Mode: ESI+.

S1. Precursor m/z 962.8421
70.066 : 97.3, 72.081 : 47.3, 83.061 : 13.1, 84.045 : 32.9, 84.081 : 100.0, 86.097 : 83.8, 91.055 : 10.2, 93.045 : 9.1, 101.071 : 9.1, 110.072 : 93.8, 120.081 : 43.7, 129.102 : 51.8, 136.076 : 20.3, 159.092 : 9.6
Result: By mass alone: 159.092 C10H11N2+, 120.081 C8H10N+, 110.072 C5H8N3+, 101.071 C4H9N2O+, 93.045 C5H5N2+, 91.055 C7H7+, 86.097 C5H12N+, 84.081 C5H10N+, 84.045 C4H6NO+, 83.061 C4H7N2+, 72.081 C4H10N+, 70.066 C4H8N+. Commonly read as 120.081 (phenylalanine immonium), 110.072 (histidine immonium), 84.081 (lysine or pipecolate immonium), though other structures fit. Elutes at 5.8 min.

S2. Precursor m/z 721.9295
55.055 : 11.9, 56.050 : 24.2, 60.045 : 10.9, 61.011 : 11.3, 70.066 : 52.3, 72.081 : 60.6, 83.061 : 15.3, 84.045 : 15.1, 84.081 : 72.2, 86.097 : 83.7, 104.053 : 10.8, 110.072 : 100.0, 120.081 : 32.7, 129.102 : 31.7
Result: By mass alone: 120.081 C8H10N+, 110.072 C5H8N3+, 86.097 C5H12N+, 84.081 C5H10N+, 84.045 C4H6NO+, 83.061 C4H7N2+, 72.081 C4H10N+, 70.066 C4H8N+, 60.045 C2H6NO+, 56.050 C3H6N+, 55.055 C4H7+. Commonly read as 120.081 (phenylalanine immonium), 110.072 (histidine immonium), 86.097 (leucine or isoleucine immonium), though other structures fit. Elutes at 5.8 min.

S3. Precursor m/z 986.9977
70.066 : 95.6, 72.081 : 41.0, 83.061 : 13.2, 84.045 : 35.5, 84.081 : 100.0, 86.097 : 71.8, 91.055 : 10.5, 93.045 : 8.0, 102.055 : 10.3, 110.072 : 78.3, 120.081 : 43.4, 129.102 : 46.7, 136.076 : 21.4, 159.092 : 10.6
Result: By mass alone: 159.092 C10H11N2+, 120.081 C8H10N+, 110.072 C5H8N3+, 102.055 C4H8NO2+, 93.045 C5H5N2+, 91.055 C7H7+, 86.097 C5H12N+, 84.081 C5H10N+, 84.045 C4H6NO+, 83.061 C4H7N2+, 72.081 C4H10N+, 70.066 C4H8N+. Commonly read as 120.081 (phenylalanine immonium), 110.072 (histidine immonium), 86.097 (leucine or isoleucine immonium), though other structures fit. Elutes at 5.9 min.

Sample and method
Sample origin: Golden Syrian hamster
Instrument: Q Exactive Plus
Run details: material: spleen; treatment: antibiotics; method: C8 column, positive mode, Q Exactive Plus; health: uninfected
Title: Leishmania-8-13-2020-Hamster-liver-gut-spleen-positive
